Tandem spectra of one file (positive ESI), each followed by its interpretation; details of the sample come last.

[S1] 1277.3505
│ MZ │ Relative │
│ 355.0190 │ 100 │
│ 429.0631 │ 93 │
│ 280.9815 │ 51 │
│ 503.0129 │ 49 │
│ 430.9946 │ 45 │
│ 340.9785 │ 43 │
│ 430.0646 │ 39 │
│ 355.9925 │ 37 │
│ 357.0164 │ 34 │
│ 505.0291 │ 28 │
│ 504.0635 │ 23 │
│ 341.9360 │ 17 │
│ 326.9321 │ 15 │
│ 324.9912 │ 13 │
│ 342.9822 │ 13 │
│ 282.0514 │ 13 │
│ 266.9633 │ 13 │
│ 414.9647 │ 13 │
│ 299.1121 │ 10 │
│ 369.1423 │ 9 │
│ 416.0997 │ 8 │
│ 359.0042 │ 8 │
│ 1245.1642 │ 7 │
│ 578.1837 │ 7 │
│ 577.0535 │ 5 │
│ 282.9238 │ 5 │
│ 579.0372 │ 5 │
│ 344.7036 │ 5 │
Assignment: Reads as siloxane background ion. A better scan would help confirm this. Confidence 0.93. It comes off at 1561 s.

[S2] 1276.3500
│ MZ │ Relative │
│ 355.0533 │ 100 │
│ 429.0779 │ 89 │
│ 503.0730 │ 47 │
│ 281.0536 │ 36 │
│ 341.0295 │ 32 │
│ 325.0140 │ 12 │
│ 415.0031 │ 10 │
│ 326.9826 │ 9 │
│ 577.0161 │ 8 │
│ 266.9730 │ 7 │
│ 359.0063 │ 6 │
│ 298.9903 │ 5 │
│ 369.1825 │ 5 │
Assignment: Reads as siloxane background ion. A better scan would help confirm this. Confidence 0.93. It comes off at 1561 s.

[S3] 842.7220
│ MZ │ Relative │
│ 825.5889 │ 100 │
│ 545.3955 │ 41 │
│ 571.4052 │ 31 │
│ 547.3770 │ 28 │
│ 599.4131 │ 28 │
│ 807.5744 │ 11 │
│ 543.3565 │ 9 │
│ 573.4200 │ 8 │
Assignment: Ion formula C53H96NO6+; adduct and structure open. A better scan would help confirm this. Some main peaks are unassigned, so the spectrum may be mixed. It comes off at 1569 s.

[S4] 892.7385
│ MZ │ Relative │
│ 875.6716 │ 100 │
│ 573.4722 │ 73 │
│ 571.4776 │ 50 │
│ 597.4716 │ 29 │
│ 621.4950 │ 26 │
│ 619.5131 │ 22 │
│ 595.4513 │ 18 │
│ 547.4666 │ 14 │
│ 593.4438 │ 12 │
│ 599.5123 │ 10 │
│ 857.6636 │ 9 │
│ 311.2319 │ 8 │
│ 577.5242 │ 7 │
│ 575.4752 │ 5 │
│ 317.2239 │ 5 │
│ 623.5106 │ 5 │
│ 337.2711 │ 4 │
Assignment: Ion formula probably C57H98NO6+. It comes off at 1570 s.

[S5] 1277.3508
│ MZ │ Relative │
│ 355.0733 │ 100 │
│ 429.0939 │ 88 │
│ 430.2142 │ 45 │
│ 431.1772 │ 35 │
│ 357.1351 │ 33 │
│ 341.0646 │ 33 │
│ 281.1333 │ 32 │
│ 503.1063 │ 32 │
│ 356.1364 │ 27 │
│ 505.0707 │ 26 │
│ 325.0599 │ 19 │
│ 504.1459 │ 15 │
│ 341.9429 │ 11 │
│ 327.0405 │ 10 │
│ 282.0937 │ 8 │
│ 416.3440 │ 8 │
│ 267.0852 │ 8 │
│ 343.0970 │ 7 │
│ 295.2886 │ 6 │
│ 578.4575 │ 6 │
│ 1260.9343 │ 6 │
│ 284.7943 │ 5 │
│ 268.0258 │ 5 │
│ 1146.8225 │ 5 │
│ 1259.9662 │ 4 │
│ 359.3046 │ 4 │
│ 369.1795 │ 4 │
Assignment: Reads as siloxane background ion. A better scan would help confirm this. Confidence 0.93. It comes off at 1572 s.

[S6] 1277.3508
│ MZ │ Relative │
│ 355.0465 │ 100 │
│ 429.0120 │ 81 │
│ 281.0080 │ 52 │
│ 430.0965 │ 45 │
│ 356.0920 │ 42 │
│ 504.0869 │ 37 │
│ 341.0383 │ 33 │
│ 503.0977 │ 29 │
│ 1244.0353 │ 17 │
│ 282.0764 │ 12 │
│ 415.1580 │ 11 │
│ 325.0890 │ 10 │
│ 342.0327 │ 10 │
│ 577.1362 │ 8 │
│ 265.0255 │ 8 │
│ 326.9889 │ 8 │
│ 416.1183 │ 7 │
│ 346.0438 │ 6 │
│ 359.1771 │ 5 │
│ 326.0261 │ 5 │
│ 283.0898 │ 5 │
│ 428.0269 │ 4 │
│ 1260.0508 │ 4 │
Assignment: Reads as siloxane background ion. A better scan would help confirm this. Confidence 0.93. It comes off at 1572 s.

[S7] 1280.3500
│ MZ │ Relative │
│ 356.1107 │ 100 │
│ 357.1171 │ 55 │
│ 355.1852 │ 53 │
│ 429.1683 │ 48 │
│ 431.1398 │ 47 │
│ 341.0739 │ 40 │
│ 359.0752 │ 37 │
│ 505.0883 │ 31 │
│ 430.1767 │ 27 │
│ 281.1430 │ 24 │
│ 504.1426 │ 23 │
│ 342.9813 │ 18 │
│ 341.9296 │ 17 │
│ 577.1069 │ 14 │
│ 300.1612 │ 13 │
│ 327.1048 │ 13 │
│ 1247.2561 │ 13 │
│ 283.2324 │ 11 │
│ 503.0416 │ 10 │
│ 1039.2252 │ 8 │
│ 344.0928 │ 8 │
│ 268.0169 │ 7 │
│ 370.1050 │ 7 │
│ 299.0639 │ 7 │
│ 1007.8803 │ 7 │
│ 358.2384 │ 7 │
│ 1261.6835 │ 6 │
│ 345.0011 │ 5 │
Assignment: Reads as siloxane background ion. A better scan would help confirm this. Confidence 0.93. It comes off at 1572 s.

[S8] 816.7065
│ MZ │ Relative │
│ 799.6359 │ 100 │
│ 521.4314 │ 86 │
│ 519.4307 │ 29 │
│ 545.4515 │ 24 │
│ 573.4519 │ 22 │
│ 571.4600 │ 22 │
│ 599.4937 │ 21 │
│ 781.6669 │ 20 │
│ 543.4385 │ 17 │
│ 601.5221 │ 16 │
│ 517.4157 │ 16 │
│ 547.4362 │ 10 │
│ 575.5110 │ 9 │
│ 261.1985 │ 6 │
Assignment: Ion formula probably C51H94NO6+. It comes off at 1574 s.

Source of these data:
Acquired on: LTQ Velos ETD
Run type: pooled QC
Method: LC-MS/MS lipidomics positive mode
Title: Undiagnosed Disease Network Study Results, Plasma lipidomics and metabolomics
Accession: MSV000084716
